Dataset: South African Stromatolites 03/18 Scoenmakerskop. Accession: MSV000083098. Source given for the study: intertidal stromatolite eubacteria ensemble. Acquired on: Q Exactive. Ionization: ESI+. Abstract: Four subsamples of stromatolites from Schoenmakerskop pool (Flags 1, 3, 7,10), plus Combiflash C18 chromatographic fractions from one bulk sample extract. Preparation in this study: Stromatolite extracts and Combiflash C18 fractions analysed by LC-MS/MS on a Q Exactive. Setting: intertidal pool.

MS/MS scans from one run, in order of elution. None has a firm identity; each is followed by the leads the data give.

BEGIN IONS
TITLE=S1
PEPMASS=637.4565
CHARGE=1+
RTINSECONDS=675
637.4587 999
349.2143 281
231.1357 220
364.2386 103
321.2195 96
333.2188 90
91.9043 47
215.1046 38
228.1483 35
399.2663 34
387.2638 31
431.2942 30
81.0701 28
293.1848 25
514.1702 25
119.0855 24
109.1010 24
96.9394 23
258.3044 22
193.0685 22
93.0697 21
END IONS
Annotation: Low-mass fragments fit 119.0855 C9H11+, 109.1010 C8H13+, 93.0697 C7H9+, 81.0701 C6H9+.

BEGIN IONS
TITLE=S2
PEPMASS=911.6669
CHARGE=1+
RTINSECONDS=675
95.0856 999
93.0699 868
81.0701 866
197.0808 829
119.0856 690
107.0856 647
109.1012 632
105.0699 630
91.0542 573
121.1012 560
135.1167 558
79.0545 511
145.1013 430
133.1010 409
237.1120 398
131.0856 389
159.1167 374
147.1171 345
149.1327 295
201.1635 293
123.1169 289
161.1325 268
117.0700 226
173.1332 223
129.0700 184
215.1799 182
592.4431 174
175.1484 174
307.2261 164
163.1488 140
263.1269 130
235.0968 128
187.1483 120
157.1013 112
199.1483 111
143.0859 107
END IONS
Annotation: Low-mass fragments fit 173.1332 C13H17+, 163.1488 C12H19+, 161.1325 C12H17+, 159.1167 C12H15+, 157.1013 C12H13+, 149.1327 C11H17+, 147.1171 C11H15+, 145.1013 C11H13+, 143.0859 C11H11+, 135.1167 C10H15+, 131.0856 C10H11+, 129.0700 C10H9+, 123.1169 C9H15+, 119.0856 C9H11+, 117.0700 C9H9+, 109.1012 C8H13+, 107.0856 C8H11+, 105.0699 C8H9+, 95.0856 C7H11+, 93.0699 C7H9+, 91.0542 C7H7+, 81.0701 C6H9+, 79.0545 C6H7+.

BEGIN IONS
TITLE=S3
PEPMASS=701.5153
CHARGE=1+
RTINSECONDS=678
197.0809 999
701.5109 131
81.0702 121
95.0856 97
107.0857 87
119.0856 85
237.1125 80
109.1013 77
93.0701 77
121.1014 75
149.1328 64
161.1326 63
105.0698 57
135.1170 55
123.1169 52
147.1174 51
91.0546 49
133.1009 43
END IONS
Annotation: Formula candidates: C46H69O5+ 0.81. If right, neutral C46H68O5, [M+H]+. If C46H69O5+: assigned ions: 237.1125 C13H17O4+, 197.0809 C10H13O4+, 161.1326 C12H17+, 149.1328 C11H17+, 147.1174 C11H15+, 135.1170 C10H15+, 123.1169 C9H15+, 119.0856 C9H11+, 109.1013 C8H13+, 107.0857 C8H11+, 105.0698 C8H9+, 95.0856 C7H11+, 93.0701 C7H9+, 91.0546 C7H7+, 81.0702 C6H9+.

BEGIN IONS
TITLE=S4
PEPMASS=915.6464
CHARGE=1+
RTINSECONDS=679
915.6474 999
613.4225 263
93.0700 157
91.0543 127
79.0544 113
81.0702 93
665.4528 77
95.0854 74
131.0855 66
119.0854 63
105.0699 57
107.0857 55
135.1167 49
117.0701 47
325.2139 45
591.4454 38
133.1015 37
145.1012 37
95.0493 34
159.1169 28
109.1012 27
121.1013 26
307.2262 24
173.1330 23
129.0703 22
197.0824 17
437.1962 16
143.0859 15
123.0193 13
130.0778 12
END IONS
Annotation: Ion formula probably C59H88NaO6+.
Annotated peaks: 79.0544 C6H7+; 81.0702 C6H9+; 91.0543 C7H7+; 93.0700 C7H9+; 95.0493 C6H7O+; 95.0854 C7H11+; 105.0699 C8H9+; 107.0857 C8H11+; 109.1012 C8H13+; 117.0701 C9H9+; 119.0854 C9H11+; 129.0703 C10H9+; 131.0855 C10H11+; 135.1167 C10H15+; 143.0859 C11H11+; 145.1012 C11H13+; 159.1169 C12H15+; 173.1330 C13H17+; 307.2262 C19H31O3+; 325.2139 C20H30NaO2+; 437.1962 C26H29O6+; 613.4225 C39H58NaO4+; 665.4528 C43H62NaO4+; 915.6474 C59H88NaO6+ precursor

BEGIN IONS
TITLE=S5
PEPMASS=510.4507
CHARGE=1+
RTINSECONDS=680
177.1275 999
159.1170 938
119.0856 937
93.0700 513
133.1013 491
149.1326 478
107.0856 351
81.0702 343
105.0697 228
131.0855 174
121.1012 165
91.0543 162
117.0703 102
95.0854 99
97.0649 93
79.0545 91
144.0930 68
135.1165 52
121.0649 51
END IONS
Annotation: Formula candidates: C31H60NO4+ 0.58. If C31H60NO4+: fragments: 177.1275 C12H17O+, 159.1170 C12H15+, 149.1326 C11H17+, 135.1165 C10H15+, 131.0855 C10H11+, 121.0649 C8H9O+, 119.0856 C9H11+, 117.0703 C9H9+, 107.0856 C8H11+, 105.0697 C8H9+, 97.0649 C6H9O+, 95.0854 C7H11+, 93.0700 C7H9+, 91.0543 C7H7+, 81.0702 C6H9+, 79.0545 C6H7+.

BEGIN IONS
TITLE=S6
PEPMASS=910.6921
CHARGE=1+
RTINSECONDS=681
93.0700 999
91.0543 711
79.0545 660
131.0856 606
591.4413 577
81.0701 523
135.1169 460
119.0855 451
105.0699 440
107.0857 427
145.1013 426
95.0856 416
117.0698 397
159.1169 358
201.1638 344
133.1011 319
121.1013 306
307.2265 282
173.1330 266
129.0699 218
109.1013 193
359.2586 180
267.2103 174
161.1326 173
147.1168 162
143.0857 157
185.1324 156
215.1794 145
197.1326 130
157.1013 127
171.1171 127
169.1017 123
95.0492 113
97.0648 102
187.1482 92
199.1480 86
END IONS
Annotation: Likely formula C59H88O6 ([M+NH4]+, ion C59H92NO6+).
Annotated peaks: 79.0545 C6H7+; 81.0701 C6H9+; 91.0543 C7H7+; 93.0700 C7H9+; 95.0492 C6H7O+; 95.0856 C7H11+; 97.0648 C6H9O+; 105.0699 C8H9+; 107.0857 C8H11+; 109.1013 C8H13+; 117.0698 C9H9+; 119.0855 C9H11+; 129.0699 C10H9+; 131.0856 C10H11+; 135.1169 C10H15+; 143.0857 C11H11+; 145.1013 C11H13+; 147.1168 C11H15+; 157.1013 C12H13+; 159.1169 C12H15+; 161.1326 C12H17+; 169.1017 C13H13+; 171.1171 C13H15+; 173.1330 C13H17+; 185.1324 C14H17+; 187.1482 C14H19+; 197.1326 C15H17+; 199.1480 C15H19+; 201.1638 C15H21+; 215.1794 C16H23+; 267.2103 C20H27+; 307.2265 C19H31O3+; 359.2586 C23H35O3+; 591.4413 C39H59O4+

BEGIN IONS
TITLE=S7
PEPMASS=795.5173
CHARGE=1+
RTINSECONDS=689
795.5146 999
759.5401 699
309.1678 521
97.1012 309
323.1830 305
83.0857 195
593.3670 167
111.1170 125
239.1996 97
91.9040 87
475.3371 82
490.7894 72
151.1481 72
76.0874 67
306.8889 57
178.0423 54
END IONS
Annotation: Neutral losses: HCl to 759.5401. Low-mass fragments fit 151.1481 C11H19+, 111.1170 C8H15+, 97.1012 C7H13+, 83.0857 C6H11+, 76.0874 C2H10N3+.

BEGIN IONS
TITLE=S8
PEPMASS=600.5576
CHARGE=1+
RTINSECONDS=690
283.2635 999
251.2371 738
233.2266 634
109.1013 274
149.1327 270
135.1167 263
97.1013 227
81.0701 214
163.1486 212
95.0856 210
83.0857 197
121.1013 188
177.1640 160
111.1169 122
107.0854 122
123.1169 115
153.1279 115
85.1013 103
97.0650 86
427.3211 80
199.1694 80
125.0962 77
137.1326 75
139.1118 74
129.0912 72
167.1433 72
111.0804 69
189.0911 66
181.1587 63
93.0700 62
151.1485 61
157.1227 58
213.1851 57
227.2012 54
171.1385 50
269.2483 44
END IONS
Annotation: Formula candidates: C36H74NO5+ 0.87. If right, neutral C36H70O5, [M+NH4]+. If C36H74NO5+: assigned ions: 283.2635 C18H35O2+, 269.2483 C17H33O2+, 251.2371 C17H31O+, 233.2266 C17H29+, 227.2012 C14H27O2+, 213.1851 C13H25O2+, 199.1694 C12H23O2+, 181.1587 C12H21O+, 177.1640 C13H21+, 171.1385 C10H19O2+, 167.1433 C11H19O+, 163.1486 C12H19+, 157.1227 C9H17O2+, 153.1279 C10H17O+, 151.1485 C11H19+, 149.1327 C11H17+, 139.1118 C9H15O+, 137.1326 C10H17+, 135.1167 C10H15+, 129.0912 C7H13O2+, 125.0962 C8H13O+, 123.1169 C9H15+, 111.1169 C8H15+, 111.0804 C7H11O+, 109.1013 C8H13+, 107.0854 C8H11+, 97.1013 C7H13+, 97.0650 C6H9O+, 95.0856 C7H11+, 93.0700 C7H9+, 85.1013 C6H13+, 83.0857 C6H11+, 81.0701 C6H9+.

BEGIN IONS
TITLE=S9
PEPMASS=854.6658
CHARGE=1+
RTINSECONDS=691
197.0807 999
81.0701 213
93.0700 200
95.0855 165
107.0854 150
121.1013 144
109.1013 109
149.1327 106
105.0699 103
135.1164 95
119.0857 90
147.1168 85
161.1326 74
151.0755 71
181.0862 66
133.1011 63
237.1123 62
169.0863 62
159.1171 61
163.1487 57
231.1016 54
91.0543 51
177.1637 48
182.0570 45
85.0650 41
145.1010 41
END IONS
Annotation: Low-mass fragments fit 169.0863 C9H13O3+, 163.1487 C12H19+, 161.1326 C12H17+, 159.1171 C12H15+, 149.1327 C11H17+, 147.1168 C11H15+, 135.1164 C10H15+, 119.0857 C9H11+, 109.1013 C8H13+, 107.0854 C8H11+, 105.0699 C8H9+, 95.0855 C7H11+, 93.0700 C7H9+, 91.0543 C7H7+, 81.0701 C6H9+.

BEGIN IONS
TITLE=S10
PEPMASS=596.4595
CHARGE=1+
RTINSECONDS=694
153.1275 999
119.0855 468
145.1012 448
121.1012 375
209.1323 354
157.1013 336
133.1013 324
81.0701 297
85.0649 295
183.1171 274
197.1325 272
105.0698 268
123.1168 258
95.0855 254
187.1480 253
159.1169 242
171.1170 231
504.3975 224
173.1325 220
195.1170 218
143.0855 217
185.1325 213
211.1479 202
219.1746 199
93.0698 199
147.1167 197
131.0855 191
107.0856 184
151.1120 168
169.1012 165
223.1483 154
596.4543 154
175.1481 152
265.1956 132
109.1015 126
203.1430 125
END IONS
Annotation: Formula candidates: C38H63NO2P+ 0.20. Low-mass fragments fit 173.1325 C13H17+, 171.1170 C13H15+, 169.1012 C13H13+, 159.1169 C12H15+, 157.1013 C12H13+, 153.1275 C10H17O+, 151.1120 C10H15O+, 147.1167 C11H15+, 145.1012 C11H13+, 143.0855 C11H11+, 131.0855 C10H11+, 123.1168 C9H15+, 119.0855 C9H11+, 109.1015 C8H13+, 107.0856 C8H11+, 105.0698 C8H9+, 95.0855 C7H11+, 93.0698 C7H9+, 85.0649 C5H9O+, 81.0701 C6H9+.

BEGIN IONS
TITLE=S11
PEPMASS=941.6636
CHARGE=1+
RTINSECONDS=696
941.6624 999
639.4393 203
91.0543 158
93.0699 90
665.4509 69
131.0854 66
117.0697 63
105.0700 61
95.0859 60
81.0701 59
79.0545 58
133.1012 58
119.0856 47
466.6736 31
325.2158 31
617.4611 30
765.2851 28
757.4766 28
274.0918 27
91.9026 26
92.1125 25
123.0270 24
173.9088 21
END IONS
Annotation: Low-mass fragments fit 131.0854 C10H11+, 119.0856 C9H11+, 117.0697 C9H9+, 105.0700 C8H9+, 95.0859 C7H11+, 93.0699 C7H9+, 91.0543 C7H7+, 81.0701 C6H9+, 79.0545 C6H7+.

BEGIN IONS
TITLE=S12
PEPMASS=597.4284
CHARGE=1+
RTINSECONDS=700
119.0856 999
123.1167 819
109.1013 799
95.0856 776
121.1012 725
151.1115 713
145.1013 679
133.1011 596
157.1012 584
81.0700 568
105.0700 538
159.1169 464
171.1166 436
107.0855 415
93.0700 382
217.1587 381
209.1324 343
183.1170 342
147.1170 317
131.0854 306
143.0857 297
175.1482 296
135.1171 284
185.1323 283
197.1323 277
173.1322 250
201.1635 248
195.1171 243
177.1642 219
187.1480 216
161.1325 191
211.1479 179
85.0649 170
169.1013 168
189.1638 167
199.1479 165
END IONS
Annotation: Ion formula probably C41H57O3+.
Annotated peaks: 81.0700 C6H9+; 85.0649 C5H9O+; 93.0700 C7H9+; 95.0856 C7H11+; 105.0700 C8H9+; 107.0855 C8H11+; 109.1013 C8H13+; 119.0856 C9H11+; 123.1167 C9H15+; 131.0854 C10H11+; 135.1171 C10H15+; 143.0857 C11H11+; 145.1013 C11H13+; 147.1170 C11H15+; 151.1115 C10H15O+; 157.1012 C12H13+; 159.1169 C12H15+; 161.1325 C12H17+; 169.1013 C13H13+; 171.1166 C13H15+; 173.1322 C13H17+; 175.1482 C13H19+; 177.1642 C13H21+; 183.1170 C14H15+; 185.1323 C14H17+; 187.1480 C14H19+; 189.1638 C14H21+; 195.1171 C15H15+; 197.1323 C15H17+; 199.1479 C15H19+; 201.1635 C15H21+; 209.1324 C16H17+; 211.1479 C16H19+; 217.1587 C15H21O+

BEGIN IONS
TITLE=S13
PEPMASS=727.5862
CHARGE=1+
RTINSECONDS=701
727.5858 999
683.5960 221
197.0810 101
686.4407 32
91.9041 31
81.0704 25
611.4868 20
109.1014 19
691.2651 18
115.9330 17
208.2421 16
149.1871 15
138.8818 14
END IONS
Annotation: Ion formula probably C44H80NaO6+.
Annotated peaks: 81.0704 C6H9+; 109.1014 C8H13+; 197.0810 C10H13O4+; 683.5960 C43H80NaO4+ (loss of CO2); 727.5858 C44H80NaO6+ precursor

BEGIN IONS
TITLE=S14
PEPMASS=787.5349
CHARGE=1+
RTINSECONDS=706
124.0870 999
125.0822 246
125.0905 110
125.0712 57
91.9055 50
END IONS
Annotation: Low-mass fragments fit 125.0822 C5H9N4+, 125.0712 C6H9N2O+, 124.0870 C6H10N3+.

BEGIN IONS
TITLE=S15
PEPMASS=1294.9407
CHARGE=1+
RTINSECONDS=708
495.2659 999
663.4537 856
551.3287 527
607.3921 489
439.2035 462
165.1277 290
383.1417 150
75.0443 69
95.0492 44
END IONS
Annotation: Low-mass fragments fit 165.1277 C11H17O+, 75.0443 C3H7O2+.

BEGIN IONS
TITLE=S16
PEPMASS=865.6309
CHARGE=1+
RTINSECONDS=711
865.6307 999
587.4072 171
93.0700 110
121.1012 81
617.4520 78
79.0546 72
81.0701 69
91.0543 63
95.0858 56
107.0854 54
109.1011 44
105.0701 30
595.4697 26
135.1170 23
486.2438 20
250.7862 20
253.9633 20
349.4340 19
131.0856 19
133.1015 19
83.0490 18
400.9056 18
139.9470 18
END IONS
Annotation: Ion formula probably C55H86NaO6+.
Annotated peaks: 79.0546 C6H7+; 81.0701 C6H9+; 83.0490 C5H7O+; 91.0543 C7H7+; 93.0700 C7H9+; 95.0858 C7H11+; 105.0701 C8H9+; 107.0854 C8H11+; 109.1011 C8H13+; 131.0856 C10H11+; 135.1170 C10H15+; 587.4072 C37H56NaO4+; 595.4697 C37H64NaO4+; 617.4520 C39H62NaO4+; 865.6307 C55H86NaO6+ precursor
